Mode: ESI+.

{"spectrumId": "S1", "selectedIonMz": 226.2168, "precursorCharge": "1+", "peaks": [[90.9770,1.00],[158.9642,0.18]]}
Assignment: The ion is C14H28NO+. This scan alone may not settle the call. Much of the strong signal is not assigned to this ion. The spectrum may be mixed. It comes off at 610 s. CE 40.

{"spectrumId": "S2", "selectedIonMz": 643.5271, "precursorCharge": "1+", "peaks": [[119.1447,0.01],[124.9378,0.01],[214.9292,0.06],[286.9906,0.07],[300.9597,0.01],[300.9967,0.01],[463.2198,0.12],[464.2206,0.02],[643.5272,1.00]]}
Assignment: Tentative composition C39H72NaO5+. This scan alone may not settle the call. It comes off at 610 s. CE 40.

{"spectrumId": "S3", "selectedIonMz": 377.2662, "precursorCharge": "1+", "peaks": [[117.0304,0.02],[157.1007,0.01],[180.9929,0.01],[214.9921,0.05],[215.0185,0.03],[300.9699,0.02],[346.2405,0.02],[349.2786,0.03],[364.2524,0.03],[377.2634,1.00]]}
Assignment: Formula: undetermined. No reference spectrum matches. It comes off at 611 s. CE 40.

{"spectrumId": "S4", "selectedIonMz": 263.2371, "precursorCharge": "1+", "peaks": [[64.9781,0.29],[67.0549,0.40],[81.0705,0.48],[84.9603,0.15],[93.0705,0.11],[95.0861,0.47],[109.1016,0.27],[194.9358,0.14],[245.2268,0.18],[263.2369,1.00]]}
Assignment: The ion is C18H31O+. It comes off at 611 s. CE 40.
Fragment ions: 263.2369: C18H31O+ precursor | 245.2268: C18H29+ (H2O lost) | 109.1016: C8H13+ | 95.0861: C7H11+ | 93.0705: C7H9+ | 81.0705: C6H9+ | 67.0549: C5H7+

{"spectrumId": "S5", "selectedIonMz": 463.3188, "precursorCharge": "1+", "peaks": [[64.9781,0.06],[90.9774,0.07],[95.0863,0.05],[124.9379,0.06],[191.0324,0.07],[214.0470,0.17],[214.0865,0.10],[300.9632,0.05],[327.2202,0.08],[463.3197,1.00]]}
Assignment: Tentative composition C29H44NaO3+. This ion alone may not settle the call. The spectrum may be mixed. It comes off at 611 s. CE 40.

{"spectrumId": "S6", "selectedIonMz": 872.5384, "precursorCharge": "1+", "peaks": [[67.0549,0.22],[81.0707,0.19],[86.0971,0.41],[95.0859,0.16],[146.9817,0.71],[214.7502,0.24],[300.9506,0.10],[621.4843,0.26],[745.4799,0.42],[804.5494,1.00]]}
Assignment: By mass alone: 95.0859 C7H11+, 86.0971 C5H12N+, 81.0707 C6H9+, 67.0549 C5H7+. Formula: undetermined. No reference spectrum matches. It comes off at 612 s. CE 40.

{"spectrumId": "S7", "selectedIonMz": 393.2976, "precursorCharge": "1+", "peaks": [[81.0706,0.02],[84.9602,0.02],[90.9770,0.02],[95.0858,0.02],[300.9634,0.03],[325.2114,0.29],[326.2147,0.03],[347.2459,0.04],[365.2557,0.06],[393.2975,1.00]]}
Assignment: The ion is C22H42NaO4+. This scan alone may not settle the call. It comes off at 612 s. CE 40.

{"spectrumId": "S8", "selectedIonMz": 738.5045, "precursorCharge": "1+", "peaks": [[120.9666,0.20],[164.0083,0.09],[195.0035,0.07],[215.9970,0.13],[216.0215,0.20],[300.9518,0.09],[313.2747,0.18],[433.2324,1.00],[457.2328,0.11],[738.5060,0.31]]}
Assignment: [M+Na]+ of C39H74NO8P; probably LNAPE 16:0/N-18:2, CCCCCC=CCC=CCCCCCCCC(=O)NCCOP(=O)(O)OCC(O)COC(=O)CCCCCCCCCCCCCCC or a near isomer. It comes off at 612 s. CE 40.
Fragment ions: 738.5060: C39H74NNaO8P+ precursor | 457.2328: C21H39NaO7P+ | 433.2324: C19H39NaO7P+ | 313.2747: C19H37O3+ | 195.0035: C3H9NaO6P+ | 164.0083: C2H8NNaO4P+
Ranked candidates for C39H74NO8P [M+Na]+: LNAPE 16:0/N-18:2, CCCCCC=CCC=CCCCCCCCC(=O)NCCOP(=O)(O)OCC(O)COC(=O)CCCCCCCCCCCCCCC: 72% | not listed: 28%

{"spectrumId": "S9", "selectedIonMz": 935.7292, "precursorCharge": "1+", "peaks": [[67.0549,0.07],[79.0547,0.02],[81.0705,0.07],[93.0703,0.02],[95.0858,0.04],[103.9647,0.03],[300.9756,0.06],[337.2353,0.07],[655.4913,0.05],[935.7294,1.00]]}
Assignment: Tentative composition C57H100NaO8+. It comes off at 612 s. CE 40.
Fragment ions: 935.7294: C57H100NaO8+ precursor | 655.4913: C39H68NaO6+ | 337.2353: C18H34NaO4+ | 95.0858: C7H11+ | 93.0703: C7H9+ | 81.0705: C6H9+ | 79.0547: C6H7+ | 67.0549: C5H7+

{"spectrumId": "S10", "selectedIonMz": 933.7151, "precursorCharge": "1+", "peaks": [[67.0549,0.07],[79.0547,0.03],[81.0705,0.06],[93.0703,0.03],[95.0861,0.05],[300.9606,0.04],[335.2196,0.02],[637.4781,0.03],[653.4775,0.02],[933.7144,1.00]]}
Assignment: Tentative composition C57H98NaO8+. It comes off at 612 s. CE 40.
Fragment ions: 933.7144: C57H98NaO8+ precursor | 335.2196: C18H32NaO4+ | 95.0861: C7H11+ | 93.0703: C7H9+ | 81.0705: C6H9+ | 79.0547: C6H7+ | 67.0549: C5H7+

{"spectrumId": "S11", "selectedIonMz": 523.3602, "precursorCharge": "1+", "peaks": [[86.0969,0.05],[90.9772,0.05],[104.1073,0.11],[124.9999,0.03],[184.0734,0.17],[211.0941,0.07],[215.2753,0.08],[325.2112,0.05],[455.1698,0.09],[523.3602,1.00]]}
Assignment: By mass alone: 104.1073 C5H14NO+, 86.0969 C5H12N+. Formula: undetermined. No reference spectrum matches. It comes off at 612 s. CE 40.

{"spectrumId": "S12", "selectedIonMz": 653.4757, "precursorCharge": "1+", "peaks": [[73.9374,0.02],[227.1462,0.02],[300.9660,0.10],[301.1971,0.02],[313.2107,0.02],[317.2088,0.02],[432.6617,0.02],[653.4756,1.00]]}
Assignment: Tentative composition C39H66NaO6+. This scan alone may not settle the call. It comes off at 612 s. CE 40.

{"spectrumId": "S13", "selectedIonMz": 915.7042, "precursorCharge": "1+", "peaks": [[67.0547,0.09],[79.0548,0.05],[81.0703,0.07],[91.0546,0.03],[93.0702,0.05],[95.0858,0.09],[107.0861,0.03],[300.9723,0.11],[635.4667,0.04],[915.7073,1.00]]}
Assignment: Tentative composition C57H96NaO7+. It comes off at 613 s. CE 40.
Fragment ions: 915.7073: C57H96NaO7+ precursor | 107.0861: C8H11+ | 95.0858: C7H11+ | 93.0702: C7H9+ | 91.0546: C7H7+ | 81.0703: C6H9+ | 79.0548: C6H7+ | 67.0547: C5H7+

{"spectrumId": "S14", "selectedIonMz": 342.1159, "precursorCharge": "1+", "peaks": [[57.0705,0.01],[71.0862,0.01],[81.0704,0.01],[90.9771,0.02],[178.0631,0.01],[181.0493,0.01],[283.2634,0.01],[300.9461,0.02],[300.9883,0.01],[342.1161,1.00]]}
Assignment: By mass alone: 81.0704 C6H9+, 71.0862 C5H11+, 57.0705 C4H9+. Formula: undetermined. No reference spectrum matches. It comes off at 613 s. CE 40.

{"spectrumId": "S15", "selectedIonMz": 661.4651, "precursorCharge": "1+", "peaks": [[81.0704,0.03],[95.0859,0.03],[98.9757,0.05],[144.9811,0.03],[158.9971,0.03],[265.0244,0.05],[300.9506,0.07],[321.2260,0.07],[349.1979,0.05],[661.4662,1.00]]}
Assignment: By mass alone: 95.0859 C7H11+, 81.0704 C6H9+. Formula: undetermined. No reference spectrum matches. It comes off at 613 s. CE 40.

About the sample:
Species: Triticum aestivum
Acquired on: Thermo Q Exactive HF-X Orbitrap
Method: positive polarity, C18
Strain: Zhoumai 22
Material: grain
Extract: 80% methanol
Run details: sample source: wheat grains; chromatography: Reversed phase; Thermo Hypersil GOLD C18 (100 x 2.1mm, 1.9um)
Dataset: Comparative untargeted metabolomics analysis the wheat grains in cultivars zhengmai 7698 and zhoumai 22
